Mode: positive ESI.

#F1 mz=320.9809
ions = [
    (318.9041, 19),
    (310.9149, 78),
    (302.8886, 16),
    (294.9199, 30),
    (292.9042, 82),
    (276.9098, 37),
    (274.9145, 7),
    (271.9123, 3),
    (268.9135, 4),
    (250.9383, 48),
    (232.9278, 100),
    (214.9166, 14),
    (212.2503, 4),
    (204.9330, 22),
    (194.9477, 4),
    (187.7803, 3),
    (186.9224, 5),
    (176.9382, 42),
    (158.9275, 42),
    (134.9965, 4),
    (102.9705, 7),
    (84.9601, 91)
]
Likely inorganic or metal-containing ion. Confidence 0.80. Observed at 0.8 min.

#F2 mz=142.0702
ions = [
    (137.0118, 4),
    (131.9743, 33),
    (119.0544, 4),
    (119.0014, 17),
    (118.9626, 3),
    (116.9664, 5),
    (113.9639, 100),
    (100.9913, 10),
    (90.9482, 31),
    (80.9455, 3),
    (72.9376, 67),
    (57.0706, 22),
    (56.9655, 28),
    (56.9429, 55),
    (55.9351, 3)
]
Likely inorganic or metal-containing ion. Confidence 0.80. Observed at 2.8 min.

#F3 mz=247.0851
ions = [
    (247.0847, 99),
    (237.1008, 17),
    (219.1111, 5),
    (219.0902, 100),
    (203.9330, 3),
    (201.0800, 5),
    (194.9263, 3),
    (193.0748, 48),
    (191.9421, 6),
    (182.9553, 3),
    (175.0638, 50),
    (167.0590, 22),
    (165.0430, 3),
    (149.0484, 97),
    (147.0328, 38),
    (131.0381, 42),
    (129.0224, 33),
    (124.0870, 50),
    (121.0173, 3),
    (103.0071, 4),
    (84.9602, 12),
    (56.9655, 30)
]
Likely calcium adduct ion: CaC9H19O5+. Confidence 0.96. Observed at 2.9 min.

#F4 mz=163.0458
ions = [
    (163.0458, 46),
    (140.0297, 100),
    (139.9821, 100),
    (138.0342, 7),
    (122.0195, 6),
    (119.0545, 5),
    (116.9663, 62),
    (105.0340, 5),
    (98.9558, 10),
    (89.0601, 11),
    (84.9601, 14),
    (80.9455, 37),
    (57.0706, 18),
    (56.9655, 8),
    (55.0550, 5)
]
Unassigned. Observed at 3.1 min.

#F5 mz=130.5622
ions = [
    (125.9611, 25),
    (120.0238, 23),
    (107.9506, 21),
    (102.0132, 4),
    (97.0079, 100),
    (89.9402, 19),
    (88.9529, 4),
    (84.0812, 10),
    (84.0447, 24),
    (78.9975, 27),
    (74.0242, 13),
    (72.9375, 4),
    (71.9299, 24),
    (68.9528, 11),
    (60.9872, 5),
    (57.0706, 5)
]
Unknown. Observed at 3.2 min.

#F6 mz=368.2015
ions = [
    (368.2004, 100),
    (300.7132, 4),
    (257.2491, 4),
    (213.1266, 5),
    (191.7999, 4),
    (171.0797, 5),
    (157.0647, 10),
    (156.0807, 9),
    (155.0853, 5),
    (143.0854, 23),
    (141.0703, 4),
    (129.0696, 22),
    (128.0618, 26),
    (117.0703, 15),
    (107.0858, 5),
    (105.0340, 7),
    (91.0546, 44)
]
Tentative composition C26H26NO+. Confidence 0.68. Observed at 4.9 min.
Assigned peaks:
- m/z 91.0546 C7H7+
- m/z 105.0340 C7H5O+
- m/z 107.0858 C8H11+
- m/z 117.0703 C9H9+
- m/z 128.0618 C10H8+•
- m/z 129.0696 C10H9+
- m/z 141.0703 C11H9+
- m/z 143.0854 C11H11+
- m/z 155.0853 C12H11+
- m/z 156.0807 C11H10N+
- m/z 157.0647 C11H9O+
- m/z 368.2004 precursor

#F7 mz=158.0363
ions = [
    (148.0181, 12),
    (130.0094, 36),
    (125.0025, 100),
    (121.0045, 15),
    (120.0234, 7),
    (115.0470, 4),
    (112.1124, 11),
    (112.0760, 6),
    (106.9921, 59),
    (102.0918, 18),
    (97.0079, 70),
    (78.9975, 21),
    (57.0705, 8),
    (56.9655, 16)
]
Low-mass fragments fit 57.0705 C4H9+. Observed at 5.1 min.

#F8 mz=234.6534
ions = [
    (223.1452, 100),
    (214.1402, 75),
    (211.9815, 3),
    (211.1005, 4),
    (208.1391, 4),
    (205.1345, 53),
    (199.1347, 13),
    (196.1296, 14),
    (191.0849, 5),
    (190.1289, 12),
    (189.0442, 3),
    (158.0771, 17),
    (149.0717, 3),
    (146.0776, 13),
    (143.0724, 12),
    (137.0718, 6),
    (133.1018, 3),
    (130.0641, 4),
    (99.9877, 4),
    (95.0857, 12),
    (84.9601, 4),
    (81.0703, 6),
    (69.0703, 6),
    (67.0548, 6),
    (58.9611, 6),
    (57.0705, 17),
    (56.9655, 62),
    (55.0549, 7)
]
No annotation. Observed at 5.5 min.

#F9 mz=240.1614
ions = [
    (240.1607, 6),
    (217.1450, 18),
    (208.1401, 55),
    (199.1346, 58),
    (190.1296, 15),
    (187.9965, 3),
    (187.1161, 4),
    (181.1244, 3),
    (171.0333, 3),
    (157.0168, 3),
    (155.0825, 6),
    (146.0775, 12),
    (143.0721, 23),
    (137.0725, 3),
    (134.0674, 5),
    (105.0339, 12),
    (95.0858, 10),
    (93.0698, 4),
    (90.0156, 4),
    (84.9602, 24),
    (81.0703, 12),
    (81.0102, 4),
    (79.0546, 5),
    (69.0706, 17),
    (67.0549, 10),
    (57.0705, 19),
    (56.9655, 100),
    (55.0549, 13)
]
Low-mass fragments fit 95.0858 C7H11+, 81.0703 C6H9+, 69.0706 C5H9+, 67.0549 C5H7+, 57.0705 C4H9+, 55.0549 C4H7+. Observed at 6.1 min.

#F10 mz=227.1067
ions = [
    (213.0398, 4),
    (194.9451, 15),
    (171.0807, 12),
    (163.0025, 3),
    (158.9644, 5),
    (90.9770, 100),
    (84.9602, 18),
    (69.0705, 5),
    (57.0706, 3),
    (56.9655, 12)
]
Ion formula C15H15O2+; adduct and structure open. This ion alone may not settle the call. Much of the strong signal is not assigned to this ion. Observed at 6.2 min.

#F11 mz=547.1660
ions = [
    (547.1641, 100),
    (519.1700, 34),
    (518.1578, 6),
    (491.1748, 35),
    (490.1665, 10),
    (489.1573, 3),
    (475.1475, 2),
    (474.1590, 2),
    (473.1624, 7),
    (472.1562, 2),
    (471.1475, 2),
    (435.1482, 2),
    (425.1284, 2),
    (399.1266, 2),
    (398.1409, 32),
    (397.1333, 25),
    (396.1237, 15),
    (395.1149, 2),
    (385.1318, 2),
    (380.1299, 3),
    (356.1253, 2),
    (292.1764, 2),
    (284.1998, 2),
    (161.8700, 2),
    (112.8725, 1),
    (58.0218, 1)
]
Losses from the precursor: CO to 519.1700. Formula candidates: C21H32NaO15+ (93% of fragment height). Observed at 6.6 min.

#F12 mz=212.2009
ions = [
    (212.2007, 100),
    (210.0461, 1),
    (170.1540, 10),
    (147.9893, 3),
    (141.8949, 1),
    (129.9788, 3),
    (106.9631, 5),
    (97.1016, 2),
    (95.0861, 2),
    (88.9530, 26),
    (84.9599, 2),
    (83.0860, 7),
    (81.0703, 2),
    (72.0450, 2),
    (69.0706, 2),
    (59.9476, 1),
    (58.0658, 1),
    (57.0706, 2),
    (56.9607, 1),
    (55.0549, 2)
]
C13H26NO+; most likely C13H25NO as [M+H]+. No structure assigned. Observed at 6.6 min.

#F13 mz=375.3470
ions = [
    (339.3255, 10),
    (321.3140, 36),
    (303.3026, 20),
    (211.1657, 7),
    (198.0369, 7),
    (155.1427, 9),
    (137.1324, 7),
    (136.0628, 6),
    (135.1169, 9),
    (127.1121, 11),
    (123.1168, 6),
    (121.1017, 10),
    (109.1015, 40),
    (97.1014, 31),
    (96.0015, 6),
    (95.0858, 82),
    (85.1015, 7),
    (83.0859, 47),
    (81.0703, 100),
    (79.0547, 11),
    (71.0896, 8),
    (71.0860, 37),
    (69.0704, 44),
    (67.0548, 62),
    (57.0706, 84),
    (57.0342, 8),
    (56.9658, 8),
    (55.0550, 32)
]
C22H47O4+; most likely C22H46O4 as [M+H]+. No structure assigned. Class: Fatty Acyls. Confidence 0.89. Observed at 6.7 min.
Assigned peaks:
- m/z 55.0550 C4H7+
- m/z 57.0342 C3H5O+
- m/z 57.0706 C4H9+
- m/z 67.0548 C5H7+
- m/z 69.0704 C5H9+
- m/z 71.0860 C5H11+
- m/z 79.0547 C6H7+
- m/z 81.0703 C6H9+
- m/z 83.0859 C6H11+
- m/z 85.1015 C6H13+
- m/z 95.0858 C7H11+
- m/z 97.1014 C7H13+
- m/z 109.1015 C8H13+
- m/z 121.1017 C9H13+
- m/z 123.1168 C9H15+
- m/z 127.1121 C8H15O+
- m/z 135.1169 C10H15+
- m/z 137.1324 C10H17+
- m/z 155.1427 C10H19O+
- m/z 339.3255 C22H43O2+ (loss of 2 H2O)

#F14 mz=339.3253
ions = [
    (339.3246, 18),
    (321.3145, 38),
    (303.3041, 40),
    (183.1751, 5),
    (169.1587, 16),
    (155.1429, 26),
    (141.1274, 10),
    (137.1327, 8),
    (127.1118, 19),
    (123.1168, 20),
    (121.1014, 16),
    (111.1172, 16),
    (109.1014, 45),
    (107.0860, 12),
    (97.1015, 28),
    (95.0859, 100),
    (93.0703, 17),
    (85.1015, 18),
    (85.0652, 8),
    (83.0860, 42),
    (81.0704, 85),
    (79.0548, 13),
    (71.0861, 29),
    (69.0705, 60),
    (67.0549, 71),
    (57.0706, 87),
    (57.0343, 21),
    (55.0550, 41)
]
Tentatively 8-hydroxydocosanoic acid, CCCCCCCCCCCCCCC(O)CCCCCCC(=O)O or a related isomer (C22H44O3, [M+H-H2O]+). Class: Fatty Acyls. Confidence 0.51. Observed at 6.7 min.
Assigned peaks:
- m/z 55.0550 C4H7+
- m/z 57.0343 C3H5O+
- m/z 57.0706 C4H9+
- m/z 67.0549 C5H7+
- m/z 69.0705 C5H9+
- m/z 71.0861 C5H11+
- m/z 79.0548 C6H7+
- m/z 81.0704 C6H9+
- m/z 83.0860 C6H11+
- m/z 85.0652 C5H9O+
- m/z 85.1015 C6H13+
- m/z 93.0703 C7H9+
- m/z 95.0859 C7H11+
- m/z 97.1015 C7H13+
- m/z 107.0860 C8H11+
- m/z 109.1014 C8H13+
- m/z 111.1172 C8H15+
- m/z 121.1014 C9H13+
- m/z 123.1168 C9H15+
- m/z 127.1118 C8H15O+
- m/z 137.1327 C10H17+
- m/z 141.1274 C9H17O+ (loss of C13H26O)
- m/z 155.1429 C10H19O+ (loss of C12H24O)
- m/z 169.1587 C11H21O+ (loss of C11H22O)
- m/z 183.1751 C12H23O+ (loss of C10H20O)
- m/z 303.3041 C22H39+ (loss of 2 H2O)
- m/z 321.3145 C22H41O+ (loss of H2O)
- m/z 339.3246 precursor

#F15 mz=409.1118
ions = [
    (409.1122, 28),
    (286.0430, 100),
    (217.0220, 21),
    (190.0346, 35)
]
Tentatively COc1ccc(N=NC(C(C)=O)C(=O)Nc2ccccc2OC)c([N+](=O)[O-])c1 or a related isomer (C18H18N4O6, [M+Na]+). This ion alone may not settle the call. Confidence 0.52. Observed at 6.9 min.
Assigned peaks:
- m/z 190.0346 C6H8NO6+
- m/z 217.0220 C8H6N2NaO4+ (loss of C10H12N2O2)
- m/z 286.0430 C11H9N3NaO5+ (loss of C7H9NO)
- m/z 409.1122 precursor

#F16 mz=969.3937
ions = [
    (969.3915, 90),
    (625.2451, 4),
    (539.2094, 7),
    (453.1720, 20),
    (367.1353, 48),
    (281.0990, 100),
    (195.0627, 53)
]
C44H66NaO22+; most likely C44H66O22 as [M+Na]+. No structure assigned. Confidence 0.89. Observed at 7.1 min.
Assigned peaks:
- m/z 195.0627 C8H12NaO4+
- m/z 281.0990 C12H18NaO6+
- m/z 539.2094 C24H36NaO12+
- m/z 969.3915 precursor
Structure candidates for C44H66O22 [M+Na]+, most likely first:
- CC1CC(=O)OC(C)CC(=O)OC(C)CC(=O)OC(C)CC(=O)OC(C)CC(=O)OC(C)CC(=O)OC(C)CC(=O)OC(C)CC(=O)OC(C)CC(=O)OC(C)CC(=O)OC(C)CC(=O)O1 (in silico): 0.20
- none of these: 0.80

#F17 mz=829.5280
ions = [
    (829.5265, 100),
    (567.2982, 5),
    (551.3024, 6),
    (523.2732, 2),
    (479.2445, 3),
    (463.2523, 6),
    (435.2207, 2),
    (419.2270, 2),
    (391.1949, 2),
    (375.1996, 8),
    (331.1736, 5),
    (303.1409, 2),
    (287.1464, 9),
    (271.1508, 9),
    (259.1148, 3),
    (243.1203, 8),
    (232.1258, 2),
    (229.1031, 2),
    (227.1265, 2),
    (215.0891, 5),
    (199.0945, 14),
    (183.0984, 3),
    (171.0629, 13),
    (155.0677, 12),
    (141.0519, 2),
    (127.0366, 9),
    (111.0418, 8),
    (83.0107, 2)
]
C42H78NaO14+; most likely C42H78O14 as [M+Na]+. No structure assigned. This ion alone may not settle the call. Confidence 0.83. Observed at 7.2 min.
Assigned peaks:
- m/z 83.0107 C2H4NaO2+
- m/z 111.0418 C4H8NaO2+
- m/z 127.0366 C4H8NaO3+
- m/z 141.0519 C5H10NaO3+
- m/z 155.0677 C6H12NaO3+
- m/z 171.0629 C6H12NaO4+
- m/z 199.0945 C8H16NaO4+
- m/z 215.0891 C8H16NaO5+
- m/z 227.1265 C10H20NaO4+
- m/z 232.1258 C18H16+•
- m/z 243.1203 C10H20NaO5+
- m/z 259.1148 C10H20NaO6+
- m/z 271.1508 C12H24NaO5+
- m/z 287.1464 C12H24NaO6+
- m/z 303.1409 C12H24NaO7+
- m/z 331.1736 C14H28NaO7+
- m/z 375.1996 C16H32NaO8+
- m/z 391.1949 C16H32NaO9+
- m/z 435.2207 C18H36NaO10+
- m/z 463.2523 C20H40NaO10+
- m/z 523.2732 C22H44NaO12+
- m/z 551.3024 C24H48NaO12+
- m/z 567.2982 C24H48NaO13+
- m/z 829.5265 precursor

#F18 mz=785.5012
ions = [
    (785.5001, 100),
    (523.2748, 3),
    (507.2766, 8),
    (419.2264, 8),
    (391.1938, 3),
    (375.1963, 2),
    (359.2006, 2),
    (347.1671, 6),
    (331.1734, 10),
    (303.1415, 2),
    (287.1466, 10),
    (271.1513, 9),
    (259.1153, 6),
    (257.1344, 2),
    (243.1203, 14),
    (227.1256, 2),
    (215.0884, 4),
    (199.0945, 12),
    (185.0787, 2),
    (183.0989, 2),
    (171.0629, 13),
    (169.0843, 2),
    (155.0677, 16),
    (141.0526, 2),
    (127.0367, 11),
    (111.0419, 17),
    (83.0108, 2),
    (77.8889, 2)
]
Tentative composition C40H74NaO13+. Confidence 0.80. Observed at 7.2 min.
Assigned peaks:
- m/z 83.0108 C2H4NaO2+
- m/z 111.0419 C4H8NaO2+
- m/z 127.0367 C4H8NaO3+
- m/z 141.0526 C5H10NaO3+
- m/z 155.0677 C6H12NaO3+
- m/z 169.0843 C7H14NaO3+
- m/z 171.0629 C6H12NaO4+
- m/z 183.0989 C8H16NaO3+
- m/z 185.0787 C7H14NaO4+
- m/z 199.0945 C8H16NaO4+
- m/z 215.0884 C8H16NaO5+
- m/z 227.1256 C10H20NaO4+
- m/z 243.1203 C10H20NaO5+
- m/z 259.1153 C10H20NaO6+
- m/z 271.1513 C12H24NaO5+
- m/z 287.1466 C12H24NaO6+
- m/z 303.1415 C12H24NaO7+
- m/z 331.1734 C14H28NaO7+
- m/z 347.1671 C14H28NaO8+
- m/z 359.2006 C25H27O2+
- m/z 375.1963 C25H27O3+
- m/z 391.1938 C16H32NaO9+
- m/z 507.2766 C22H44NaO11+
- m/z 785.5001 precursor
Structure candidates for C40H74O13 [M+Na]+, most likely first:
- CCC(C)(C)c1ccc(OCCOCCOCCOCCOCCOCCOCCOCCOCCOCCOCCOCCO)c(C(C)(C)CC)c1: 0.14
- CCCCCCCCc1ccc(OCCOCCOCCOCCOCCOCCOCCOCCOCCOCCOCCOCCOCC)cc1: 0.05
- CCCCCCCCCc1cc(C)ccc1OCCOCCOCCOCCOCCOCCOCCOCCOCCOCCOCCOCCO: 0.03
- none of these: 0.78

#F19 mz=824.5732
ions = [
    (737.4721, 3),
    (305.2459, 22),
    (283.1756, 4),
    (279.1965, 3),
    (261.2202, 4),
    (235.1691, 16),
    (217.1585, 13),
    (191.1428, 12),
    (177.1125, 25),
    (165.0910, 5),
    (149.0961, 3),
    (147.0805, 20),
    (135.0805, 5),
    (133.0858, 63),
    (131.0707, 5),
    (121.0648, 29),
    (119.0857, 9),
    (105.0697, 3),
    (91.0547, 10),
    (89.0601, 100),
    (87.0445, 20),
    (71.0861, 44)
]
C42H82NO14+; most likely C42H78O14 as [M+NH4]+. No structure assigned. Confidence 0.85. Observed at 7.2 min.
Assigned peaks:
- m/z 71.0861 C5H11+
- m/z 87.0445 C4H7O2+
- m/z 89.0601 C4H9O2+
- m/z 91.0547 C7H7+
- m/z 119.0857 C9H11+
- m/z 121.0648 C8H9O+
- m/z 131.0707 C6H11O3+
- m/z 133.0858 C6H13O3+
- m/z 135.0805 C9H11O+
- m/z 147.0805 C10H11O+
- m/z 165.0910 C10H13O2+
- m/z 177.1125 C8H17O4+
- m/z 191.1428 C13H19O+
- m/z 217.1585 C15H21O+
- m/z 235.1691 C15H23O2+
Structure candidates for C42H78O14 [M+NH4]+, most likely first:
- CCCCCCCCCCc1ccc(OCCOCCOCCOCCOCCOCCOCCOCCOCCOCCOCCOCCOCCO)cc1 (in silico): 0.19
- none of these: 0.81

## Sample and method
Instrument: Q Exactive Plus
Extract: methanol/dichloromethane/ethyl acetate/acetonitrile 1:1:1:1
Material: backyard soil
State: OK
Method: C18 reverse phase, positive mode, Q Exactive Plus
Setting: city: Oklahoma City
Study: Universtiy of Oklahoma USA soils 2019
